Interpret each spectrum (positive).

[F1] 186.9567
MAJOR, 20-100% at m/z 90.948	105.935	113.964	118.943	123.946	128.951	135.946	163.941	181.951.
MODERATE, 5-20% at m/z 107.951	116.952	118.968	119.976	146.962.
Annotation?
Reads as inorganic or metal-containing ion. It comes off at 2.0 min.

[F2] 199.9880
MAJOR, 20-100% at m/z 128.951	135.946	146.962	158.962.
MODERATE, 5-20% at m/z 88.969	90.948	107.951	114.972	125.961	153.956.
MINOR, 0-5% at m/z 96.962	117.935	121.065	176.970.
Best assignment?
Reads as inorganic or metal-containing ion. It comes off at 1.1 min.

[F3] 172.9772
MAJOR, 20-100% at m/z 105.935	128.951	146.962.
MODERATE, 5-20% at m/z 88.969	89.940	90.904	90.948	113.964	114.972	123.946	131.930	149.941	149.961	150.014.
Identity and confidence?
Reads as inorganic or metal-containing ion. It comes off at 0.8 min.

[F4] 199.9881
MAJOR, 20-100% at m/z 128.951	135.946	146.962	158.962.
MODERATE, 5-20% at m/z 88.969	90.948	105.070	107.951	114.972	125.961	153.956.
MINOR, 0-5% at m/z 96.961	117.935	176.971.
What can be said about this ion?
Reads as inorganic or metal-containing ion. It comes off at 2.8 min.

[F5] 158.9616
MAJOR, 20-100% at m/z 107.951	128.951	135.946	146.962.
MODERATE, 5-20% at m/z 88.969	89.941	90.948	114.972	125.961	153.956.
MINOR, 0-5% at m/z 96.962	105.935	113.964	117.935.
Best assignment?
Reads as inorganic or metal-containing ion. It comes off at 2.2 min.

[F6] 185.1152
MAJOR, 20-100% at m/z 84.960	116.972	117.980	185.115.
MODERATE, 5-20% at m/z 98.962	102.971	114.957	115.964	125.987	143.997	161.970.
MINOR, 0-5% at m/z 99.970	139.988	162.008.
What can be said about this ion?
Reads as inorganic or metal-containing ion. It comes off at 2.7 min.

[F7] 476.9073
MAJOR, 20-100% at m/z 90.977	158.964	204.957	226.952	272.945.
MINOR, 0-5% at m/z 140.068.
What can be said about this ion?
Reads as inorganic or metal-containing ion. It comes off at 0.6 min.

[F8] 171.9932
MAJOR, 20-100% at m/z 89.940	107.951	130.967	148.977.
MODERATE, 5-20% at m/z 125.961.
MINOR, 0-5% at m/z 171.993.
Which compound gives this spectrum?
Reads as inorganic or metal-containing ion. It comes off at 1.2 min.

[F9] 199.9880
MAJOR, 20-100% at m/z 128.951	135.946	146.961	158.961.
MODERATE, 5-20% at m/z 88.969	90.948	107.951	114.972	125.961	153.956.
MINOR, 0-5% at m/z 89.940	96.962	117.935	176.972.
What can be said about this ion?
Reads as inorganic or metal-containing ion. It comes off at 1.8 min.

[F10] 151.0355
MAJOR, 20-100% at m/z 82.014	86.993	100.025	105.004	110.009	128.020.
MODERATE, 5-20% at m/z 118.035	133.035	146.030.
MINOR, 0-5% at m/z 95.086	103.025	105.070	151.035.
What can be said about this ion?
Probably not a sample metabolite as such: magnesium adduct ion, MgC5H7N2O2+. It comes off at 0.6 min.

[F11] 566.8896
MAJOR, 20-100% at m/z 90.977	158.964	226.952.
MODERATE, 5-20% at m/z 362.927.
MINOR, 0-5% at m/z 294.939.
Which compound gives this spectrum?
Reads as inorganic or metal-containing ion. It comes off at 0.6 min.

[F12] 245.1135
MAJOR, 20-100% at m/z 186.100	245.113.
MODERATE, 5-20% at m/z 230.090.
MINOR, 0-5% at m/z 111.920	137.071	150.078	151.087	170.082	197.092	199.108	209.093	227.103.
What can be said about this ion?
Mass differences fit 2 H2O to 209.093, CH2O2 to 199.108. Fragment formulas: 209.093 C10H13N2O3+, 199.108 C9H15N2O3+, 151.087 C8H11N2O+, 137.071 C7H9N2O+. [M+H]+ of C10H16N2O5, probably Palythine, COC1=C(NCC(=O)O)CC(O)(CO)CC1=N. Class: Carboxylic acids and derivatives. It comes off at 0.7 min.
Chance of each structure for C10H16N2O5 [M+H]+: 0.79 Palythine, COC1=C(NCC(=O)O)CC(O)(CO)CC1=N | 0.21 something else

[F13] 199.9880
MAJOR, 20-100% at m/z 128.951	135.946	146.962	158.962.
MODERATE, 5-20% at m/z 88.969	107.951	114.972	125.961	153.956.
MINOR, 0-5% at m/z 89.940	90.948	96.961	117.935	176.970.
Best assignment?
Reads as inorganic or metal-containing ion. It comes off at 2.3 min.

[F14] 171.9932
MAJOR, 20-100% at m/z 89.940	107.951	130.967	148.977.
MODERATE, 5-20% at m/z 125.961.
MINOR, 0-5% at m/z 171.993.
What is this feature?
Reads as inorganic or metal-containing ion. It comes off at 2.7 min.

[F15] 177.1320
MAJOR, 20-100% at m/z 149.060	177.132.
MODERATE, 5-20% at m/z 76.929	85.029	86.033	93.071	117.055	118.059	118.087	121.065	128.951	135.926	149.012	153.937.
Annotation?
Mass differences fit C3H9N to 118.059. Ion formula C8H18NO3+; adduct and structure open. What was isolated is the M+1 isotope of that ion. It comes off at 0.7 min.

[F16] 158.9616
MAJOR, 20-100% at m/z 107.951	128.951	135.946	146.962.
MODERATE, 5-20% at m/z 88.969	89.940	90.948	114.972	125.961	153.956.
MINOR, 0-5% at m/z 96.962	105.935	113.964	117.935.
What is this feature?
Reads as inorganic or metal-containing ion. It comes off at 1.8 min.

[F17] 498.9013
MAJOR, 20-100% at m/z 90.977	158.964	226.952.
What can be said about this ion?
Probably not a sample metabolite as such: salt cluster ion, C7H3O10F6Na6+. It comes off at 0.6 min.

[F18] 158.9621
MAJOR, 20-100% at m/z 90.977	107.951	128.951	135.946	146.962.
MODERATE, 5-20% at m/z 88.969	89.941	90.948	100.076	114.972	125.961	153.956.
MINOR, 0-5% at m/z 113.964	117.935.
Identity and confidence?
Reads as inorganic or metal-containing ion. It comes off at 0.6 min.

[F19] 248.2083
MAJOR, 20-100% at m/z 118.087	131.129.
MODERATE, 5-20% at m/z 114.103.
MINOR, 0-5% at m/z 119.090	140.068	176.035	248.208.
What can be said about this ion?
Not annotated. It comes off at 0.6 min.

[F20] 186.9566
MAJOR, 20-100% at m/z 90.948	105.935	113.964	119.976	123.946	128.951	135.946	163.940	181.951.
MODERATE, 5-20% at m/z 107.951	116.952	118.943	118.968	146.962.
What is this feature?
Reads as inorganic or metal-containing ion. It comes off at 2.4 min.

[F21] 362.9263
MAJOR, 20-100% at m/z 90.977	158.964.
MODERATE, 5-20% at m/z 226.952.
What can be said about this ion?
Probably not a sample metabolite as such: salt cluster ion, C5H5O10Na6+. It comes off at 0.6 min.

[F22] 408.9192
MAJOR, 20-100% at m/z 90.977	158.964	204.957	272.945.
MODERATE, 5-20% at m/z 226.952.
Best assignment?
Reads as inorganic or metal-containing ion. It comes off at 0.6 min.

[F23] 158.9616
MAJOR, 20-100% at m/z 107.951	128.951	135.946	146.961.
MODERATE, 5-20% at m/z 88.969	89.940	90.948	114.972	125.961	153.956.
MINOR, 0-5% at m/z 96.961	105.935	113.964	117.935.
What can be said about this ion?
Reads as inorganic or metal-containing ion. It comes off at 1.3 min.

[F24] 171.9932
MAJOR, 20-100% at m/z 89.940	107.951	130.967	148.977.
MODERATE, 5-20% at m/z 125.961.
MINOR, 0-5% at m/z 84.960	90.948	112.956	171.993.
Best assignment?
Reads as inorganic or metal-containing ion. It comes off at 1.6 min.

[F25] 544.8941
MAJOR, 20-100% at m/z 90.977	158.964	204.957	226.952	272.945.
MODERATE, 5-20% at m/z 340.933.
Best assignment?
Reads as inorganic or metal-containing ion. It comes off at 0.6 min.

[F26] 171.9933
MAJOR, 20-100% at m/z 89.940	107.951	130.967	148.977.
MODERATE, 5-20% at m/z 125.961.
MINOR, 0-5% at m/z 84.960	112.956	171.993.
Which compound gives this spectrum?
Reads as inorganic or metal-containing ion. It comes off at 2.1 min.

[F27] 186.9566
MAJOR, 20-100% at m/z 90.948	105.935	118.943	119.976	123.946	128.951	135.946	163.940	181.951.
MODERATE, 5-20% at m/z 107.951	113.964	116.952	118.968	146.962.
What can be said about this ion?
Reads as inorganic or metal-containing ion. It comes off at 1.4 min.

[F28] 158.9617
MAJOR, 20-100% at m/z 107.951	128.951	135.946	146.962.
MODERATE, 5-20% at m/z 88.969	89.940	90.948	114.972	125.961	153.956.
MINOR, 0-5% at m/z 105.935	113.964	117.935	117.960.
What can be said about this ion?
Reads as inorganic or metal-containing ion. It comes off at 2.7 min.

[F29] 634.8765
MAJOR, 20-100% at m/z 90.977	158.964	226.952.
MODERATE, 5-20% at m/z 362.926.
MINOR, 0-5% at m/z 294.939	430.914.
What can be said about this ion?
Reads as inorganic or metal-containing ion. It comes off at 0.6 min.

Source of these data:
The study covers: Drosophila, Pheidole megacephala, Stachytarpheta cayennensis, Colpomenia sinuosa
Acquired on: Q Exactive
Material: insect
Method: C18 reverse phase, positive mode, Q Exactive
Latitude and longitude as deposited: 21.64 N, 158.07 W
Extract: methanol-water (4:1)
Data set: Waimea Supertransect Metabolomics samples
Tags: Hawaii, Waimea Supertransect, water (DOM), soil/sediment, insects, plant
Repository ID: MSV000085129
